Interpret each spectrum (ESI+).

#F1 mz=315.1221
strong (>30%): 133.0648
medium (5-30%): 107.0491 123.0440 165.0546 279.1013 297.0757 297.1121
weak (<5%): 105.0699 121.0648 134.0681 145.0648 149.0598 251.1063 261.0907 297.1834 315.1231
[M+H]+ of C18H18O5; a weak lead is 6-Hydroxyenterolactone, O=C1OCC(Cc2cccc(O)c2)C1Cc1cc(O)ccc1O or something close to it. Class: Furanoid lignans. Confidence 0.52. Eluted at 218 s.
Candidates for C18H18O5 [M+H]+, with the chance of each: 5-Hydroxyenterolactone, O=C1OCC(Cc2cccc(O)c2)C1Cc1cc(O)cc(O)c1 (0.26) | 4'-Hydroxyenterolactone, O=C1OCC(Cc2ccc(O)c(O)c2)C1Cc1cccc(O)c1 (0.10) | 4-Hydroxyenterolactone, O=C1OCC(Cc2cccc(O)c2)C1Cc1ccc(O)c(O)c1 (0.08) | 6'-Hydroxyenterolactone, O=C1OCC(Cc2cc(O)ccc2O)C1Cc1cccc(O)c1 (0.04) | 6-Hydroxyenterolactone, O=C1OCC(Cc2cccc(O)c2)C1Cc1cc(O)ccc1O (0.04) | none of these (0.48)
Peak formulas, by exact mass: m/z 315.1231 C18H19O5+ (precursor) | m/z 297.1121 C18H17O4+ (loss of H2O) | m/z 279.1013 C18H15O3+ (loss of 2 H2O) | m/z 165.0546 C9H9O3+ | m/z 149.0598 C9H9O2+ | m/z 145.0648 C10H9O+ | m/z 133.0648 C9H9O+ | m/z 123.0440 C7H7O2+ | m/z 107.0491 C7H7O+ | m/z 105.0699 C8H9+

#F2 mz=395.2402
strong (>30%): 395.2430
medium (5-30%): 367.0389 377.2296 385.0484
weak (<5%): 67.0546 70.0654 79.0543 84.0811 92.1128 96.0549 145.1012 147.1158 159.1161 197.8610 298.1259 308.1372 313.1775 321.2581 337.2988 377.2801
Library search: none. No formula scored well. Neutral losses: H2O to 377.2296. Small ions: 145.1012 C11H13+, 84.0811 C5H10N+, 79.0543 C6H7+, 70.0654 C4H8N+, 67.0546 C5H7+. Possible markers: 84.0811 (lysine or pipecolate immonium), 70.0654 (proline immonium). Eluted at 218 s.

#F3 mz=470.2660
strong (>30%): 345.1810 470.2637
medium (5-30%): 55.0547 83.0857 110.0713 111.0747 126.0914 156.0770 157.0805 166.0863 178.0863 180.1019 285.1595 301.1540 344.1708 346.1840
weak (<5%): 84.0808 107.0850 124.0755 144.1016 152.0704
Ion formula probably C26H36N3O5+. Possibly formed in the source. Confidence 0.87. Eluted at 220 s.
Peak formulas, by exact mass: m/z 470.2637 C26H36N3O5+ (precursor) | m/z 345.1810 C19H25N2O4+ | m/z 301.1540 C17H21N2O3+ | m/z 285.1595 C17H21N2O2+ | m/z 180.1019 C10H14NO2+ | m/z 178.0863 C10H12NO2+ | m/z 166.0863 C9H12NO2+ | m/z 156.0770 C6H10N3O2+ | m/z 152.0704 C8H10NO2+ | m/z 126.0914 C7H12NO+ | m/z 124.0755 C7H10NO+ | m/z 110.0713 C5H8N3+ | m/z 84.0808 C5H10N+ | m/z 83.0857 C6H11+ | m/z 55.0547 C4H7+

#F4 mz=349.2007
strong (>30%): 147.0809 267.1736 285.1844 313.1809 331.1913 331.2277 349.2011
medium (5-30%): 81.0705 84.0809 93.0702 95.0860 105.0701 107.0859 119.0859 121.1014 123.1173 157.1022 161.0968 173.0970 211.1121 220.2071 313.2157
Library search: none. No formula scored well. Neutral losses: H2O to 331.1913, 2 H2O to 313.1809, CH2O2 + H2O to 285.1844. Small ions: 123.1173 C9H15+, 121.1014 C9H13+, 119.0859 C9H11+, 107.0859 C8H11+, 105.0701 C8H9+, 95.0860 C7H11+, 93.0702 C7H9+, 84.0809 C5H10N+, 81.0705 C6H9+. Eluted at 220 s.

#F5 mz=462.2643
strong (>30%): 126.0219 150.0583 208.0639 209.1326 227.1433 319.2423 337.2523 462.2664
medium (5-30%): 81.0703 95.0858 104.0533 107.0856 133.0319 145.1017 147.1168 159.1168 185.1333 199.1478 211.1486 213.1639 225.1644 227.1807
Ion formula probably C26H40NO4S+. Confidence 0.64. Eluted at 220 s.
Peak formulas, by exact mass: m/z 462.2664 C26H40NO4S+ (precursor) | m/z 337.2523 C24H33O+ | m/z 319.2423 C24H31+ | m/z 227.1433 C16H19O+ | m/z 225.1644 C17H21+ | m/z 213.1639 C16H21+ | m/z 211.1486 C16H19+ | m/z 209.1326 C16H17+ | m/z 208.0639 C7H14NO4S+ | m/z 199.1478 C15H19+ | m/z 185.1333 C14H17+ | m/z 159.1168 C12H15+ | m/z 150.0583 C5H12NO2S+ | m/z 147.1168 C11H15+ | m/z 145.1017 C11H13+ | m/z 133.0319 C5H9O2S+ | m/z 126.0219 C2H8NO3S+ | m/z 107.0856 C8H11+ | m/z 104.0533 C4H10NS+ | m/z 95.0858 C7H11+ | m/z 81.0703 C6H9+

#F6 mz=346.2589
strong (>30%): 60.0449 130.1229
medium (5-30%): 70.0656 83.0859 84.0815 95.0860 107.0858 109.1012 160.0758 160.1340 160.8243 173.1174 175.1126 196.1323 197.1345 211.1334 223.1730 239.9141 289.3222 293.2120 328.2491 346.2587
C18H36NO5+; most likely C18H35NO5 as [M+H]+. No structure assigned. A better scan would help confirm this. Confidence 0.87. Eluted at 222 s.
Peak formulas, by exact mass: m/z 346.2587 C18H36NO5+ (precursor) | m/z 328.2491 C18H34NO4+ (loss of H2O) | m/z 293.2120 C18H29O3+ (loss of 2 H2O + NH3) | m/z 175.1126 C12H15O+ | m/z 173.1174 C9H17O3+ | m/z 160.1340 C8H18NO2+ | m/z 160.0758 C10H10NO+ | m/z 130.1229 C7H16NO+ | m/z 109.1012 C8H13+ | m/z 107.0858 C8H11+ | m/z 95.0860 C7H11+ | m/z 84.0815 C5H10N+ | m/z 83.0859 C6H11+ | m/z 70.0656 C4H8N+ | m/z 60.0449 C2H6NO+

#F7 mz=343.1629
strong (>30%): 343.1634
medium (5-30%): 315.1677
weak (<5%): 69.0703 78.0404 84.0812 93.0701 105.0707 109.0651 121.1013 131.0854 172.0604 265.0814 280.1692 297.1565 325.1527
Ion formula probably C17H24N2NaO4+. A better scan would help confirm this. Confidence 0.72. Eluted at 222 s.
Peak formulas, by exact mass: m/z 343.1634 C17H24N2NaO4+ (precursor) | m/z 325.1527 C17H22N2NaO3+ (loss of H2O) | m/z 315.1677 C16H24N2NaO3+ (loss of CO) | m/z 297.1565 C16H22N2NaO2+ (loss of CH2O2) | m/z 172.0604 C7H10NO4+ | m/z 131.0854 C10H11+ | m/z 121.1013 C9H13+ | m/z 109.0651 C7H9O+ | m/z 105.0707 C8H9+ | m/z 93.0701 C7H9+ | m/z 84.0812 C5H10N+ | m/z 69.0703 C5H9+

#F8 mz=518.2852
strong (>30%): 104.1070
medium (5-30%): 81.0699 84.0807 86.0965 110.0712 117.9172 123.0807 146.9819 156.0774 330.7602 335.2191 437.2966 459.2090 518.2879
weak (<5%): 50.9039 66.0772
C23H46NNaO8P+; most likely C23H46NO8P as [M+Na]+. No structure assigned. Class: Glycerophospholipids. Confidence 0.79. Eluted at 223 s.
Peak formulas, by exact mass: m/z 518.2879 C23H46NNaO8P+ (precursor) | m/z 335.2191 C18H32NaO4+ | m/z 146.9819 C2H5NaO4P+ | m/z 123.0807 C8H11O+ | m/z 104.1070 C5H14NO+ | m/z 86.0965 C5H12N+ | m/z 84.0807 C5H10N+ | m/z 81.0699 C6H9+

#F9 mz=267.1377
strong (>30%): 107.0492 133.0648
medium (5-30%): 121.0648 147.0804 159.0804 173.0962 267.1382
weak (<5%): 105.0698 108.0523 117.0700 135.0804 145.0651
C18H19O2+; most likely C18H18O2 as [M+H]+. No structure assigned. Confidence 0.79. Eluted at 223 s.
Candidates for C18H18O2 [M+H]+, with the chance of each: 4b,5,6,10b,11,12-hexahydrochrysene-2,8-diol, Oc1ccc2c(c1)CCC1c3ccc(O)cc3CCC21 (0.08) | Oc1ccc2c(c1)CCC1(C2)Cc2ccc(O)cc2C1 (0.05) | Oc1ccc2c(c1)CC1(CC2)Cc2ccc(O)cc2C1 (0.04) | none of these (0.83)
Peak formulas, by exact mass: m/z 267.1382 C18H19O2+ (precursor) | m/z 173.0962 C12H13O+ (loss of C6H6O) | m/z 159.0804 C11H11O+ | m/z 147.0804 C10H11O+ | m/z 135.0804 C9H11O+ | m/z 133.0648 C9H9O+ | m/z 121.0648 C8H9O+ | m/z 107.0492 C7H7O+

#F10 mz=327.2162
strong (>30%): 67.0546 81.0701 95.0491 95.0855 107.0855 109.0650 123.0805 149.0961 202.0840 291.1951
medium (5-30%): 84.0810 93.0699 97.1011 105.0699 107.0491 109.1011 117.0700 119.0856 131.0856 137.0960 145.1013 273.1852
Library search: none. No formula scored well. Neutral losses: 2 H2O to 291.1951, 3 H2O to 273.1852. Small ions: 149.0961 C10H13O+, 145.1013 C11H13+, 137.0960 C9H13O+, 131.0856 C10H11+, 123.0805 C8H11O+, 119.0856 C9H11+, 117.0700 C9H9+, 109.1011 C8H13+, 109.0650 C7H9O+, 107.0855 C8H11+, 107.0491 C7H7O+, 105.0699 C8H9+, 97.1011 C7H13+, 95.0855 C7H11+, 95.0491 C6H7O+, 93.0699 C7H9+, 84.0810 C5H10N+, 81.0701 C6H9+, 67.0546 C5H7+. Eluted at 224 s.

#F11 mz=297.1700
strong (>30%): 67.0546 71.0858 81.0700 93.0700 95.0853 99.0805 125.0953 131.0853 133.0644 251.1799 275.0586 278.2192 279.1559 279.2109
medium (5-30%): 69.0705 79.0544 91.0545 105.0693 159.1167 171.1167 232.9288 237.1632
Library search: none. No formula scored well. Small ions: 159.1167 C12H15+, 131.0853 C10H11+, 105.0693 C8H9+, 99.0805 C6H11O+, 95.0853 C7H11+, 93.0700 C7H9+, 91.0545 C7H7+, 81.0700 C6H9+, 79.0544 C6H7+, 71.0858 C5H11+, 69.0705 C5H9+, 67.0546 C5H7+. Possible markers: 91.0545 (benzyl or tropylium). Eluted at 224 s.

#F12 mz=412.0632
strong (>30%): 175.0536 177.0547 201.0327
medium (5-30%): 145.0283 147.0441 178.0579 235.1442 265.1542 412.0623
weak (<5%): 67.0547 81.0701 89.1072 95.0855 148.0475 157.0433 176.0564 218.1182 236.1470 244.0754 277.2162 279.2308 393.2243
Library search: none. Formula candidates: C16H18N3O6S2+ 0.72. Top candidate: [M+H]+ of C16H17N3O6S2. Under C16H18N3O6S2+: peaks explained: 218.1182 C13H16NO2+, 177.0547 C10H9O3+, 147.0441 C9H7O2+, 145.0283 C9H5O2+, 81.0701 C6H9+. Eluted at 225 s.

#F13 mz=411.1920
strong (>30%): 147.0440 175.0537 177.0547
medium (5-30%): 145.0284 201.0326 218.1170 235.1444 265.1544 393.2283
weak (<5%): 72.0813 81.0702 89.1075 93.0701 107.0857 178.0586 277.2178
[M+H]+ of C23H26N2O5; best candidate, uncertain: COc1cc(C=CC(=O)NCCCCNC(=O)C=Cc2ccc(O)cc2)ccc1O. Class: Cinnamic acids and derivatives. Confidence 0.69. Eluted at 225 s.
Candidates for C23H26N2O5 [M+H]+, with the chance of each: COc1cc(C=CC(=O)NCCCCNC(=O)C=Cc2ccc(O)cc2)ccc1O (0.69) | Coumaroyl feruloylputrescine, COc1cc(C=CC(=O)N(CCCCN)C(=O)C=Cc2ccc(O)cc2)ccc1O (0.04) | none of these (0.27)
Peak formulas, by exact mass: m/z 265.1544 C14H21N2O3+ | m/z 235.1444 C13H19N2O2+ | m/z 218.1170 C13H16NO2+ | m/z 177.0547 C10H9O3+ | m/z 147.0440 C9H7O2+ | m/z 145.0284 C9H5O2+ | m/z 81.0702 C6H9+

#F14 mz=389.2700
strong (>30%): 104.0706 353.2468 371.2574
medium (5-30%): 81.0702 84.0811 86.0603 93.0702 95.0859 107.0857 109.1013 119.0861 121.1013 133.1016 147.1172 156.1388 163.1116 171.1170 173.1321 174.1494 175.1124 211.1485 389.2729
Ion formula probably C24H37O4+. Confidence 0.76. Eluted at 226 s.
Peak formulas, by exact mass: m/z 389.2729 C24H37O4+ (precursor) | m/z 371.2574 C24H35O3+ (loss of H2O) | m/z 353.2468 C24H33O2+ (loss of 2 H2O) | m/z 211.1485 C16H19+ | m/z 175.1124 C12H15O+ | m/z 173.1321 C13H17+ | m/z 171.1170 C13H15+ | m/z 163.1116 C11H15O+ | m/z 147.1172 C11H15+ | m/z 133.1016 C10H13+ | m/z 121.1013 C9H13+ | m/z 119.0861 C9H11+ | m/z 109.1013 C8H13+ | m/z 107.0857 C8H11+ | m/z 95.0859 C7H11+ | m/z 93.0702 C7H9+ | m/z 81.0702 C6H9+

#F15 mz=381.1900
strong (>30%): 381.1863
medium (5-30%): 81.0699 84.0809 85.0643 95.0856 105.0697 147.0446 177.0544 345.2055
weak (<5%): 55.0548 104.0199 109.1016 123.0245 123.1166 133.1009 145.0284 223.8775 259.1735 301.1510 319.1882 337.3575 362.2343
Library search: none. No formula scored well. Small ions: 133.1009 C10H13+, 123.1166 C9H15+, 109.1016 C8H13+, 105.0697 C8H9+, 95.0856 C7H11+, 84.0809 C5H10N+, 81.0699 C6H9+, 55.0548 C4H7+. Possible markers: 84.0809 (lysine or pipecolate immonium). Eluted at 227 s.

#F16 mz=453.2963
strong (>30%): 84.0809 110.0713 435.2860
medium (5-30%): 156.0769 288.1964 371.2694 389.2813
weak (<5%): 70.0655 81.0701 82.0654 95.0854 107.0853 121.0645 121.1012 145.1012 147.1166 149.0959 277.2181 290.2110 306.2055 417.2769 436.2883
Ion formula probably C24H41N2O6+. Another ion of the same compound would help confirm this. Confidence 0.56. Eluted at 227 s.
Peak formulas, by exact mass: m/z 435.2860 C24H39N2O5+ (loss of H2O) | m/z 389.2813 C23H37N2O3+ (loss of CH2O2 + H2O) | m/z 371.2694 C23H35N2O2+ (loss of CH6O4) | m/z 290.2110 C18H28NO2+ | m/z 288.1964 C18H26NO2+ | m/z 121.1012 C9H13+ | m/z 95.0854 C7H11+ | m/z 84.0809 C5H10N+ | m/z 81.0701 C6H9+

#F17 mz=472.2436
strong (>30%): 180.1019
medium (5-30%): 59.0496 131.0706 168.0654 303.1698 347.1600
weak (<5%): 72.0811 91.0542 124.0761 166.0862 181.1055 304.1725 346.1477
Ion formula probably C25H34N3O6+. Another ion of the same compound would help confirm this. Confidence 0.81. Eluted at 227 s.
Peak formulas, by exact mass: m/z 347.1600 C18H23N2O5+ | m/z 303.1698 C17H23N2O3+ | m/z 180.1019 C10H14NO2+ | m/z 168.0654 C8H10NO3+ | m/z 131.0706 C6H11O3+ | m/z 124.0761 C7H10NO+ | m/z 59.0496 C3H7O+

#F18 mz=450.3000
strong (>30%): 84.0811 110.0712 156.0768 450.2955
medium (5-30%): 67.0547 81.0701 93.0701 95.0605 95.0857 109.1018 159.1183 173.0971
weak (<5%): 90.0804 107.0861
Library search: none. No formula scored well. Small ions: 156.0768 C6H10N3O2+, 110.0712 C5H8N3+, 109.1018 C8H13+, 95.0857 C7H11+, 95.0605 C5H7N2+, 93.0701 C7H9+, 84.0811 C5H10N+, 81.0701 C6H9+, 67.0547 C5H7+. Possible markers: 110.0712 (histidine immonium), 84.0811 (lysine or pipecolate immonium). Eluted at 228 s.

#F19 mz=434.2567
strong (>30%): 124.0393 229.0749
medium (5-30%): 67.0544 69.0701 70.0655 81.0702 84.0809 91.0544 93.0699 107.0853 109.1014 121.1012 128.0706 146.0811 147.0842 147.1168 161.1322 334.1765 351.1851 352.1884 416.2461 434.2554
Ion formula probably C21H40NO6S+. Another ion of the same compound would help confirm this. Confidence 0.64. Eluted at 229 s.
Peak formulas, by exact mass: m/z 434.2554 C21H40NO6S+ (precursor) | m/z 416.2461 C21H38NO5S+ (loss of H2O) | m/z 351.1851 C16H31O6S+ (loss of C5H9N) | m/z 229.0749 C7H17O6S+ | m/z 161.1322 C12H17+ | m/z 147.1168 C11H15+ | m/z 147.0842 C7H15OS+ | m/z 146.0811 C6H12NO3+ | m/z 128.0706 C6H10NO2+ | m/z 124.0393 C6H6NO2+ | m/z 121.1012 C9H13+ | m/z 109.1014 C8H13+ | m/z 107.0853 C8H11+ | m/z 93.0699 C7H9+ | m/z 91.0544 C7H7+ | m/z 84.0809 C5H10N+ | m/z 81.0702 C6H9+ | m/z 70.0655 C4H8N+ | m/z 69.0701 C5H9+ | m/z 67.0544 C5H7+

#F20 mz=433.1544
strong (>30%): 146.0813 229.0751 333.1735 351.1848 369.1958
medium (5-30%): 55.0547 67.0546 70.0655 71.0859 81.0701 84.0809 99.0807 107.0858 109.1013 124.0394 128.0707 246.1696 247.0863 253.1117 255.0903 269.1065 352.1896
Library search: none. No formula scored well. Small ions: 146.0813 C6H12NO3+, 128.0707 C6H10NO2+, 124.0394 C6H6NO2+, 109.1013 C8H13+, 107.0858 C8H11+, 99.0807 C6H11O+, 84.0809 C5H10N+, 81.0701 C6H9+, 71.0859 C5H11+, 70.0655 C4H8N+, 67.0546 C5H7+, 55.0547 C4H7+. Eluted at 229 s.

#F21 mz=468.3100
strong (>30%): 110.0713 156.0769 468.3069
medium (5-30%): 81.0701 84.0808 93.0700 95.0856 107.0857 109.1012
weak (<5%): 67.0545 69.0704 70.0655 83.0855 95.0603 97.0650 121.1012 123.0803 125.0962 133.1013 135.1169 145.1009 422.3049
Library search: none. No formula scored well. Small ions: 156.0769 C6H10N3O2+, 125.0962 C8H13O+, 110.0713 C5H8N3+, 109.1012 C8H13+, 107.0857 C8H11+, 95.0856 C7H11+, 95.0603 C5H7N2+, 93.0700 C7H9+, 84.0808 C5H10N+, 83.0855 C6H11+, 81.0701 C6H9+, 67.0545 C5H7+. Possible markers: 110.0713 (histidine immonium). Eluted at 230 s.

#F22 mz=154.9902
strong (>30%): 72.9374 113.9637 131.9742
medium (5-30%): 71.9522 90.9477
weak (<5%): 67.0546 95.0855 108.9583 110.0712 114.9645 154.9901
Likely inorganic or metal-containing ion. Confidence 0.80. Eluted at 230 s.

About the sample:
Source: Mus musculus
MS platform: Q Exactive
Preparation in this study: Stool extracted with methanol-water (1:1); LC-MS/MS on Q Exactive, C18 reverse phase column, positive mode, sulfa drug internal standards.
Extract: methanol-water (1:1)
Method: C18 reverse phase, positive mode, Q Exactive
Material: stool
Time: surgery
Sleep: ad libitum
Treatment: MV
Strain: C57BL/6N
Latitude and longitude as deposited: 42.06 N, 87.67 W
Project: ONR Primary - Stool
Tags: sleep, GNPS, ONR, Stool, Metabolomics
